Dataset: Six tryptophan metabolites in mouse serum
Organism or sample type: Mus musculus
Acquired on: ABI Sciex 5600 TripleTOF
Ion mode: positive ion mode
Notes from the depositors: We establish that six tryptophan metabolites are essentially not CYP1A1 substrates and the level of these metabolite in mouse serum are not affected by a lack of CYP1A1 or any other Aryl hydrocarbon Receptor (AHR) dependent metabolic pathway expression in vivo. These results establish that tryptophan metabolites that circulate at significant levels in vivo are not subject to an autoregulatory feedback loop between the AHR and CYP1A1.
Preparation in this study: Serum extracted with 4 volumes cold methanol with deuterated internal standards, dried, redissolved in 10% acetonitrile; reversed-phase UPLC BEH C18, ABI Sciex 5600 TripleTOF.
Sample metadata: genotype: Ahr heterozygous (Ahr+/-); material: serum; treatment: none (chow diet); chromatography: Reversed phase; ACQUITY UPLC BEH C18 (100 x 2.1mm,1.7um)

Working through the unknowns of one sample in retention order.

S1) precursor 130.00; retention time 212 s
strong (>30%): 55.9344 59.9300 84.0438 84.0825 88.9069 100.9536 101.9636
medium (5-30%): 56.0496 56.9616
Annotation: Reads as inorganic or metal-containing ion.

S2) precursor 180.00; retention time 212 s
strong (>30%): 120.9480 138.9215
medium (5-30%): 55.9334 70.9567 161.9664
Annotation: Reads as inorganic or metal-containing ion.

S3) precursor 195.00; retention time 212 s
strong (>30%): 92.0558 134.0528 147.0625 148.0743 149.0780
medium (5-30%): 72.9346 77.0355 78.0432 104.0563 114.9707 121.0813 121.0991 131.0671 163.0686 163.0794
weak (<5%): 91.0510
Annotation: Reads as inorganic or metal-containing ion. A better scan would help confirm this.

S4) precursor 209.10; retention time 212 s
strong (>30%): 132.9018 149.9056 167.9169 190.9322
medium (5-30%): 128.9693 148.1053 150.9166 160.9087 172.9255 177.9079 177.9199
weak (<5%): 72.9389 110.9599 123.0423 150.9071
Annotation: Reads as inorganic or metal-containing ion.

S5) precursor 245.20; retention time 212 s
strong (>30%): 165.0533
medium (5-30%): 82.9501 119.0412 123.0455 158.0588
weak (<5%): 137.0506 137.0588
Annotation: Reads as inorganic or metal-containing ion. A better scan would help confirm this.

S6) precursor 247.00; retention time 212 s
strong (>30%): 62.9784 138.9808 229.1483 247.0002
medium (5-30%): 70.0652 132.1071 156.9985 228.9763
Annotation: Reads as inorganic or metal-containing ion. A better scan would help confirm this.

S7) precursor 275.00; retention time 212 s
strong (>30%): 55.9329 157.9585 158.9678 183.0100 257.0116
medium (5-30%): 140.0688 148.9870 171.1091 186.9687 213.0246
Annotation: Reads as inorganic or metal-containing ion. A better scan would help confirm this.

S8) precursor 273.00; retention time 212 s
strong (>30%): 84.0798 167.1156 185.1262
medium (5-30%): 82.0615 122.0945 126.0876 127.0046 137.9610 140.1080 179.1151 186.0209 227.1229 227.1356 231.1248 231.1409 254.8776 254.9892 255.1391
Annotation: Reads as inorganic or metal-containing ion. A better scan would help confirm this.

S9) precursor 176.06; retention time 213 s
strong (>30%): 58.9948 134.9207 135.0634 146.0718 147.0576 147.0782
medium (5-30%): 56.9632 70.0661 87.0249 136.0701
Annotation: Reads as inorganic or metal-containing ion. A better scan would help confirm this.

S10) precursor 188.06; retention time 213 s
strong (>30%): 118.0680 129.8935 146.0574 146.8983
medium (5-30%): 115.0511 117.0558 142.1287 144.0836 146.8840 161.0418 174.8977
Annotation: Reads as inorganic or metal-containing ion. A better scan would help confirm this.

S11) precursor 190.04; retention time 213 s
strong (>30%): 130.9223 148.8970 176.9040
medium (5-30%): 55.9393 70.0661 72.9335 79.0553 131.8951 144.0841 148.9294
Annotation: Reads as inorganic or metal-containing ion. A better scan would help confirm this.

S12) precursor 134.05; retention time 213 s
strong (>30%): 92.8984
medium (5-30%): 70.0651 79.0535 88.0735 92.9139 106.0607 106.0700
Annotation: Reads as inorganic or metal-containing ion. A better scan would help confirm this.

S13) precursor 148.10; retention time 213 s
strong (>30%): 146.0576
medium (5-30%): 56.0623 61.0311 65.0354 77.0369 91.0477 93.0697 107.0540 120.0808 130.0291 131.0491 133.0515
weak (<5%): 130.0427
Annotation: Reads as inorganic or metal-containing ion. A better scan would help confirm this.

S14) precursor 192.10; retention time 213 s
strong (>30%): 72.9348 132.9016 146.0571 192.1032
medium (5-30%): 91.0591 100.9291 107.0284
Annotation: Reads as inorganic or metal-containing ion.

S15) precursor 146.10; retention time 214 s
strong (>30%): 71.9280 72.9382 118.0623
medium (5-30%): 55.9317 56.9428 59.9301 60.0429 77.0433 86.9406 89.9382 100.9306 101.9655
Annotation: Reads as inorganic or metal-containing ion.

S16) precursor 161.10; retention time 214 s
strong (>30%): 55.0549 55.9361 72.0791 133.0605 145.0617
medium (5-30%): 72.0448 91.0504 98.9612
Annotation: Reads as inorganic or metal-containing ion. A better scan would help confirm this.

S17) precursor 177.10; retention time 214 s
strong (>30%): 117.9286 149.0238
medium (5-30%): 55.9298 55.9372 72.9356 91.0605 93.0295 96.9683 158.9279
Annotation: Reads as inorganic or metal-containing ion. A better scan would help confirm this.

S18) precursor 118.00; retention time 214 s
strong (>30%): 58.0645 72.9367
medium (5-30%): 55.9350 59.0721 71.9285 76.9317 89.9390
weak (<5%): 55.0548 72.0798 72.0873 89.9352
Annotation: Reads as inorganic or metal-containing ion. A better scan would help confirm this.

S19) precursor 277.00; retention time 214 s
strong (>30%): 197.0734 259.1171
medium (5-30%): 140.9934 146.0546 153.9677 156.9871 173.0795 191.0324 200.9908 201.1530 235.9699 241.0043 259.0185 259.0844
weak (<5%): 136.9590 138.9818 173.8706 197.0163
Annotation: Reads as inorganic or metal-containing ion. A better scan would help confirm this.

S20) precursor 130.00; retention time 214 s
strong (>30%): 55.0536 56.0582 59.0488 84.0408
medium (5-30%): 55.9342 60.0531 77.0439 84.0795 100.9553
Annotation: Reads as inorganic or metal-containing ion. A better scan would help confirm this.

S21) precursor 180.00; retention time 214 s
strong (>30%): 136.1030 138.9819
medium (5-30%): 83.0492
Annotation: Reads as inorganic or metal-containing ion. A better scan would help confirm this.

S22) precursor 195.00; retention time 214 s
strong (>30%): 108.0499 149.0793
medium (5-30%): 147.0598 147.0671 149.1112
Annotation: Reads as inorganic or metal-containing ion. A better scan would help confirm this.

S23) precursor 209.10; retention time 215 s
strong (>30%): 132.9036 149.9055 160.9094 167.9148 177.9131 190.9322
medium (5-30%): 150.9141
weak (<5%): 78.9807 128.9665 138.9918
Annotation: Reads as inorganic or metal-containing ion.

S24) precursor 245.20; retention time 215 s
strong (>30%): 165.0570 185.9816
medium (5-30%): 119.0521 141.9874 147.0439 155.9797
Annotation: Reads as inorganic or metal-containing ion. A better scan would help confirm this.

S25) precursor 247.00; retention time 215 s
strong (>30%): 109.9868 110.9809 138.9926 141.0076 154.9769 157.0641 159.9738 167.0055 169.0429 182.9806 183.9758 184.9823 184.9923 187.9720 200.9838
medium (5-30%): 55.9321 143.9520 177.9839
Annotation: Reads as inorganic or metal-containing ion. A better scan would help confirm this.
